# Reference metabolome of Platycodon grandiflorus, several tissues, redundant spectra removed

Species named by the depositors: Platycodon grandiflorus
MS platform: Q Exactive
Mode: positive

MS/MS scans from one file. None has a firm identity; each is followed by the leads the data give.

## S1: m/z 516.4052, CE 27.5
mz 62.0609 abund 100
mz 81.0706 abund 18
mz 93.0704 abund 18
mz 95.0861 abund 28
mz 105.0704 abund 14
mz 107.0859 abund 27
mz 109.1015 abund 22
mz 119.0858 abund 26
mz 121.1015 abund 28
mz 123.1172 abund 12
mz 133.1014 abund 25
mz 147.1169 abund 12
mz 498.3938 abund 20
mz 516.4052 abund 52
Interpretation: Likely formula C32H53NO4 ([M+H]+, ion C32H54NO4+).
Assigned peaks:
516.4052 precursor
498.3938 C32H52NO3+ (loss of H2O)
147.1169 C11H15+
133.1014 C10H13+
123.1172 C9H15+
121.1015 C9H13+
119.0858 C9H11+
109.1015 C8H13+
107.0859 C8H11+
105.0704 C8H9+
95.0861 C7H11+
93.0704 C7H9+
81.0706 C6H9+
62.0609 C2H8NO+

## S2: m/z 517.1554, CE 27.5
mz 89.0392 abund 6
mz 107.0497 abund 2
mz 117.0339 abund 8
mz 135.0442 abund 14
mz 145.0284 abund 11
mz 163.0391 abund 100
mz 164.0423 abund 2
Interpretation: [M+H]+ of C22H28O14; a weak lead is O=C(C=Cc1ccc(OC2OC(CO)C(O)C(O)C2O)c(O)c1)OC1CC(O)(C(=O)O)CC(O)C1O or something close to it.
Assigned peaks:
163.0391 C9H7O3+
145.0284 C9H5O2+
135.0442 C8H7O2+
117.0339 C8H5O+
89.0392 C7H5+
Ranked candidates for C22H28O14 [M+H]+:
O=C(C=Cc1ccc(OC2OC(CO)C(O)C(O)C2O)c(O)c1)OC1CC(O)(C(=O)O)CC(O)C1O, p=0.13
4-O-(4-O-glucopyranosylcaffeoyl)quinic acid, O=C(C=Cc1ccc(OC2OC(CO)C(O)C(O)C2O)c(O)c1)OC1C(O)CC(O)(C(=O)O)CC1O, p=0.06
none of these, p=0.81

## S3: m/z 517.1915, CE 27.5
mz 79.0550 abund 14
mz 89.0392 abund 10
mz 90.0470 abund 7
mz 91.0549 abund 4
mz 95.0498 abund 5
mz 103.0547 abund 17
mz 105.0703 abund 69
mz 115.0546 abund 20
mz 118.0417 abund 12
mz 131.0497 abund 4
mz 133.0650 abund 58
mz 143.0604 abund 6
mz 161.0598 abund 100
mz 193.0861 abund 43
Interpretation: Tentative composition C23H33O13+.
Assigned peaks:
193.0861 C11H13O3+
161.0598 C10H9O2+
133.0650 C9H9O+
118.0417 C8H6O+•
115.0546 C9H7+
105.0703 C8H9+
103.0547 C8H7+
95.0498 C6H7O+
91.0549 C7H7+
89.0392 C7H5+
79.0550 C6H7+
